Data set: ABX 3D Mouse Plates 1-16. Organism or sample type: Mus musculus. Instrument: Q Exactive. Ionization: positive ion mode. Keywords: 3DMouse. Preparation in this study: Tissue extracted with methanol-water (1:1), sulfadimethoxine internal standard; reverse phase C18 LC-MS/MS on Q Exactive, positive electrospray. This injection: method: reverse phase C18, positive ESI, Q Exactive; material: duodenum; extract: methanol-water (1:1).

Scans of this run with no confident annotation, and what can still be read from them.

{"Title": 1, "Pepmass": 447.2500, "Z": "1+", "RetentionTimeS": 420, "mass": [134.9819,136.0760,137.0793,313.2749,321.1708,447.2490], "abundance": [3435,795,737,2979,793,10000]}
Best ion formula, uncertain: C20H41NaO7P+. This scan alone may not settle the call.
Annotated peaks: 134.9819 = CH5NaO4P+; 313.2749 = C19H37O3+; 447.2490 = precursor
Structure candidates for C20H41O7P [M+Na]+, most likely first: CCCCCCCCCCCCCCCC(=O)OCC(O)COP(=O)(O)OC, p=38%; something else, p=62%

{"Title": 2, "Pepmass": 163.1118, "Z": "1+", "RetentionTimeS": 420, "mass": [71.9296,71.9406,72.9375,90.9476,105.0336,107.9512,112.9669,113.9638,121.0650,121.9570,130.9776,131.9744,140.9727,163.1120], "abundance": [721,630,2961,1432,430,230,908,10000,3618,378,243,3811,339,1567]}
Reads as inorganic or metal-containing ion.

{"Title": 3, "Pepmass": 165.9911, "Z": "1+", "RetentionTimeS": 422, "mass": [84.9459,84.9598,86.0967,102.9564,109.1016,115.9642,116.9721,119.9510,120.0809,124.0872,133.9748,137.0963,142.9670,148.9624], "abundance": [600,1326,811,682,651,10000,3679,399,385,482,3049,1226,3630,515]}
Reads as inorganic or metal-containing ion.

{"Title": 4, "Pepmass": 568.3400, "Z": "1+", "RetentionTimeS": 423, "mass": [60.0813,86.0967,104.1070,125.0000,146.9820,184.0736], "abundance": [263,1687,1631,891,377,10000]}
Probably LPC 22:6, C30H50NO7P, as [M+H]+.
Annotated peaks: 86.0967 = C5H12N+; 104.1070 = C5H14NO+; 125.0000 = C2H6O4P+; 184.0736 = C5H15NO4P+

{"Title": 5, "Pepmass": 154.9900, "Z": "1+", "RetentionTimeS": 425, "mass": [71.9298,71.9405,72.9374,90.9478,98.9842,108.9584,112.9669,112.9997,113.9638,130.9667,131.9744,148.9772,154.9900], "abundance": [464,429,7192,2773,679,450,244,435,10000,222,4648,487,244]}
Reads as inorganic or metal-containing ion.

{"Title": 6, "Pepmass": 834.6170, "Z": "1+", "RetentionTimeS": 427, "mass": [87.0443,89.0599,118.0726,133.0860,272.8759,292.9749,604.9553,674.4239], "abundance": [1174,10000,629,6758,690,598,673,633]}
[M+NH4]+ of C41H84O15; a weak lead is CCCCCCCCCCCCCOCCOCCOCCOCCOCCOCCOCCOCCOCCOCCOCCOCCOCCOCCO or something close to it.
Annotated peaks: 87.0443 = C4H7O2+; 89.0599 = C4H9O2+; 133.0860 = C6H13O3+
Structure candidates for C41H84O15 [M+NH4]+, most likely first: CCCCCCCCCCCCCOCCOCCOCCOCCOCCOCCOCCOCCOCCOCCOCCOCCOCCOCCO, p=66%; something else, p=34%

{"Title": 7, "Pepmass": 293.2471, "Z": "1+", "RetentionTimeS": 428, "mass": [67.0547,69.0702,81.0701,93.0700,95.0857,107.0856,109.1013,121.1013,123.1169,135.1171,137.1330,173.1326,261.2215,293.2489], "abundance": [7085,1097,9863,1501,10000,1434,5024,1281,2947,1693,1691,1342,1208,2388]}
Tentatively the lipid FA 18:3 methyl ester (C19H32O2, [M+H]+).
Annotated peaks: 67.0547 = C5H7+; 69.0702 = C5H9+; 81.0701 = C6H9+; 93.0700 = C7H9+; 95.0857 = C7H11+; 107.0856 = C8H11+; 109.1013 = C8H13+; 121.1013 = C9H13+; 123.1169 = C9H15+; 135.1171 = C10H15+; 137.1330 = C10H17+; 261.2215 = C18H29O+; 293.2489 = precursor

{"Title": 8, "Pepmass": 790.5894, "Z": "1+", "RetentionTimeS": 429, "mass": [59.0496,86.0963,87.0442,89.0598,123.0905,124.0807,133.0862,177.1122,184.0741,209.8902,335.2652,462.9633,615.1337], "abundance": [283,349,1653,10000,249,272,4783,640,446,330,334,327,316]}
Best ion formula, uncertain: C39H84NO14+.
Annotated peaks: 87.0442 = C4H7O2+; 89.0598 = C4H9O2+; 133.0862 = C6H13O3+; 177.1122 = C8H17O4+
Structure candidates for C39H80O14 [M+NH4]+, most likely first: CCCCCCCCCCCCCOCCOCCOCCOCCOCCOCCOCCOCCOCCOCCOCCOCCOCCO, p=47%; something else, p=53%
